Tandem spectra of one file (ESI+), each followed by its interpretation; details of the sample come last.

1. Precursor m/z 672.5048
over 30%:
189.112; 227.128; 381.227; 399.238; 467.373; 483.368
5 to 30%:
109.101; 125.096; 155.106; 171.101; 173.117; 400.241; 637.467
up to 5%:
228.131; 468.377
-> Best ion formula, uncertain: C37H70NO9+. It comes off at 64.1 min.
Peaks:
- 109.101: C8H13+
- 125.096: C8H13O+
- 155.106: C9H15O2+
- 171.101: C9H15O3+
- 173.117: C9H17O3+
- 189.112: C9H17O4+
- 227.128: C12H19O4+
- 399.238: C21H35O7+
- 467.373: C28H51O5+
- 483.368: C28H51O6+
- 637.467: C37H65O8+ (H2O + NH3 lost)

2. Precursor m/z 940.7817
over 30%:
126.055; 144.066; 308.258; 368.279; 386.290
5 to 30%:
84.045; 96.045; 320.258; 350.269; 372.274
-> By mass alone: 144.066 C6H10NO3+, 96.045 C5H6NO+, 84.045 C4H6NO+. Often a marker: 84.045 (glutamate or glutamine fragment); isomers are possible. It comes off at 64.6 min.

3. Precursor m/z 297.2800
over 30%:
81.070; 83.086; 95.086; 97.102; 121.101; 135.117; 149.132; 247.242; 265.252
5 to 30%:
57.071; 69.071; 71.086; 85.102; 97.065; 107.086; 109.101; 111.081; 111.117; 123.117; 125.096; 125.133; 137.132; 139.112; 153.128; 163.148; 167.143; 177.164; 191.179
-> Ion C19H37O2+, likely [M+H]+ of C19H36O2; structure open. Class: Fatty Acyls. (p = 0.84). It comes off at 64.6 min.
Peaks:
- 57.071: C4H9+
- 69.071: C5H9+
- 71.086: C5H11+
- 81.070: C6H9+
- 83.086: C6H11+
- 85.102: C6H13+
- 95.086: C7H11+
- 97.065: C6H9O+
- 97.102: C7H13+
- 107.086: C8H11+
- 109.101: C8H13+
- 111.081: C7H11O+
- 111.117: C8H15+
- 121.101: C9H13+
- 123.117: C9H15+
- 125.096: C8H13O+
- 125.133: C9H17+
- 135.117: C10H15+
- 137.132: C10H17+
- 139.112: C9H15O+
- 149.132: C11H17+
- 153.128: C10H17O+
- 163.148: C12H19+
- 167.143: C11H19O+
- 247.242: C18H31+ (CH6O2 lost)
- 265.252: C18H33O+ (CH4O lost)

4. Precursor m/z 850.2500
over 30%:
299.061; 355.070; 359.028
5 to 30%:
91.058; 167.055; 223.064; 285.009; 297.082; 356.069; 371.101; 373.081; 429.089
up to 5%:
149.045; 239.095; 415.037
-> Likely siloxane background ion. (p = 0.95). It comes off at 64.9 min.

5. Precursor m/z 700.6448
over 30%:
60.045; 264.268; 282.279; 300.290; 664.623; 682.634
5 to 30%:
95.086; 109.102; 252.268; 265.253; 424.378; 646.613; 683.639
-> Ion C42H86NO6+, likely [M+H]+ of C42H85NO6; structure open. Class: Sphingolipids. (p = 0.97). It comes off at 64.9 min.
Peaks:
- 60.045: C2H6NO+
- 95.086: C7H11+
- 109.102: C8H13+
- 252.268: C17H34N+
- 264.268: C18H34N+
- 265.253: C18H33O+
- 282.279: C18H36NO+
- 300.290: C18H38NO2+
- 646.613: C42H80NO3+ (3 H2O lost)
- 664.623: C42H82NO4+ (2 H2O lost)
- 682.634: C42H84NO5+ (H2O lost)

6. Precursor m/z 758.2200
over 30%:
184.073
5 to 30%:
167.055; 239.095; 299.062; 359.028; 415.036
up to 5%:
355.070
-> Likely siloxane background ion. (p = 0.95). It comes off at 65.2 min.

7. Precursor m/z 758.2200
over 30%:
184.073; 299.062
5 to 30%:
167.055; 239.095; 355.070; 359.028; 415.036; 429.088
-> Likely siloxane background ion. (p = 0.95). It comes off at 65.7 min.

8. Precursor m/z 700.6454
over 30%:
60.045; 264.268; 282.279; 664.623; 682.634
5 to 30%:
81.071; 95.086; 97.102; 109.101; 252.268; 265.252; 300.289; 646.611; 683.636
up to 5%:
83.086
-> Ion C42H86NO6+, likely [M+H]+ of C42H85NO6; structure open. Class: Sphingolipids. (p = 0.97). It comes off at 65.7 min.
Peaks:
- 60.045: C2H6NO+
- 81.071: C6H9+
- 83.086: C6H11+
- 95.086: C7H11+
- 97.102: C7H13+
- 109.101: C8H13+
- 252.268: C17H34N+
- 264.268: C18H34N+
- 265.252: C18H33O+
- 282.279: C18H36NO+
- 300.289: C18H38NO2+
- 664.623: C42H82NO4+ (2 H2O lost)
- 682.634: C42H84NO5+ (H2O lost)

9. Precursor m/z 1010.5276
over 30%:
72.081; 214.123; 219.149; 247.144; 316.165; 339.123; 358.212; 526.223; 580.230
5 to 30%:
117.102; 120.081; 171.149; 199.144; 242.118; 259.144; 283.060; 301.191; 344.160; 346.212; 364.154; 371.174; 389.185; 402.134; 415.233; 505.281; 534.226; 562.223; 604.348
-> By mass alone: 120.081 C8H10N+, 117.102 C5H13N2O+, 72.081 C4H10N+. It comes off at 65.8 min.

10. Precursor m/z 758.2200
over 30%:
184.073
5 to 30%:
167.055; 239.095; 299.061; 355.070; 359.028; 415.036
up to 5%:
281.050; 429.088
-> Likely siloxane background ion. (p = 0.95). It comes off at 66.3 min.

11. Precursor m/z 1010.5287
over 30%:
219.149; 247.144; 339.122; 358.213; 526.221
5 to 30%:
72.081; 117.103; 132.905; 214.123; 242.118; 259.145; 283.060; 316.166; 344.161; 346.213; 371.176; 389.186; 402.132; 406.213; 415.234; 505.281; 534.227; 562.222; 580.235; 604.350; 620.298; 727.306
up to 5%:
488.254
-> By mass alone: 117.103 C5H13N2O+, 72.081 C4H10N+. It comes off at 66.4 min.

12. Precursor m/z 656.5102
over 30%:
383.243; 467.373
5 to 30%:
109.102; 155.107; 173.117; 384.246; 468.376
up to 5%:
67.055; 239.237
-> Best ion formula, uncertain: C37H70NO8+. It comes off at 66.8 min.
Peaks:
- 67.055: C5H7+
- 109.102: C8H13+
- 155.107: C9H15O2+
- 173.117: C9H17O3+
- 239.237: C16H31O+
- 383.243: C21H35O6+
- 467.373: C28H51O5+

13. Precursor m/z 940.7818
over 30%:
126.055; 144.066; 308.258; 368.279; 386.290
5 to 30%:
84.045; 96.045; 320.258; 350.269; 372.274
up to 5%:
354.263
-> By mass alone: 144.066 C6H10NO3+, 96.045 C5H6NO+, 84.045 C4H6NO+. Often a marker: 84.045 (glutamate or glutamine fragment); isomers are possible. It comes off at 67.4 min.

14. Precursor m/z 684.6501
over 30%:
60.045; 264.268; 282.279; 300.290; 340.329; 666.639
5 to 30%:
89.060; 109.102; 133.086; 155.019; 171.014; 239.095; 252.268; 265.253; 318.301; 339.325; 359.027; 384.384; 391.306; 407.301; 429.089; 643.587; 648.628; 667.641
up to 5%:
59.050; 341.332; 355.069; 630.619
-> Ion C42H86NO5+, likely [M+H]+ of C42H85NO5; structure open. Class: Sphingolipids. (p = 0.97). It comes off at 67.5 min.
Peaks:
- 59.050: C3H7O+
- 60.045: C2H6NO+
- 109.102: C8H13+
- 252.268: C17H34N+
- 264.268: C18H34N+
- 265.253: C18H33O+
- 282.279: C18H36NO+
- 300.290: C18H38NO2+
- 318.301: C18H40NO3+
- 339.325: C22H43O2+
- 384.384: C24H50NO2+
- 630.619: C42H80NO2+ (3 H2O lost)
- 648.628: C42H82NO3+ (2 H2O lost)
- 666.639: C42H84NO4+ (H2O lost)

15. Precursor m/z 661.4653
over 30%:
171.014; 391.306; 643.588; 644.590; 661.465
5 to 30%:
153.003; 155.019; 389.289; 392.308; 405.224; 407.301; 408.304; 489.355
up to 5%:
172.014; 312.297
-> Best ion formula, uncertain: C37H66NaO8+. It comes off at 67.5 min.
Peaks:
- 153.003: C3H5O7+
- 155.019: C3H7O7+
- 171.014: C3H7O8+
- 389.289: C21H41O6+
- 391.306: C21H43O6+
- 405.224: C21H34NaO6+
- 407.301: C21H43O7+
- 489.355: C28H50NaO5+
- 661.465: C37H66NaO8+ precursor

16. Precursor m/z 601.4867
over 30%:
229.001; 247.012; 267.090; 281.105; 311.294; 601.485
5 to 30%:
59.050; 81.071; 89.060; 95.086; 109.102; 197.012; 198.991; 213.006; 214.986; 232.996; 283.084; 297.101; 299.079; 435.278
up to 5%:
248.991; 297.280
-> By mass alone: 109.102 C8H13+, 95.086 C7H11+, 89.060 C4H9O2+, 81.071 C6H9+, 59.050 C3H7O+. It comes off at 67.5 min.

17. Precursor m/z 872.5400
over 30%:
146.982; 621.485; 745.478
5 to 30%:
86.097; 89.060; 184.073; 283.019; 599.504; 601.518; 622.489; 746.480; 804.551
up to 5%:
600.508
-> By mass alone: 89.060 C4H9O2+, 86.097 C5H12N+. It comes off at 68.0 min.

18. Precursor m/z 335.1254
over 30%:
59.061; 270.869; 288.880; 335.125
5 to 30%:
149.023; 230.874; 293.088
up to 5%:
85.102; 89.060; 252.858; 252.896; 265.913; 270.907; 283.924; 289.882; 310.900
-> Best ion formula, uncertain: C19H20NaO4+. This ion alone may not settle the call. Some main peaks are unassigned, so the spectrum may be mixed. It comes off at 68.2 min.

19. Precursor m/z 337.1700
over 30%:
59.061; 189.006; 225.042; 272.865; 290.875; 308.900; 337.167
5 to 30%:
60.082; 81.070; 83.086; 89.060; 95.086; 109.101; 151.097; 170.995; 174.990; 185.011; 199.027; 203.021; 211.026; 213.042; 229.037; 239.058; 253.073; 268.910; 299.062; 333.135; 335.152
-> By mass alone: 109.101 C8H13+, 95.086 C7H11+, 89.060 C4H9O2+, 83.086 C6H11+, 81.070 C6H9+, 60.082 C3H10N+, 59.061 C2H7N2+. It comes off at 68.2 min.

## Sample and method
Organism: Aspergillus nidulans
Mass spectrometer: Q Exactive
Preparation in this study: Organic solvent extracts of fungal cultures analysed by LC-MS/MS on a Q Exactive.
Extract: organic solvent extract
Strain: FGSC A4
Genotype: wild type
Project: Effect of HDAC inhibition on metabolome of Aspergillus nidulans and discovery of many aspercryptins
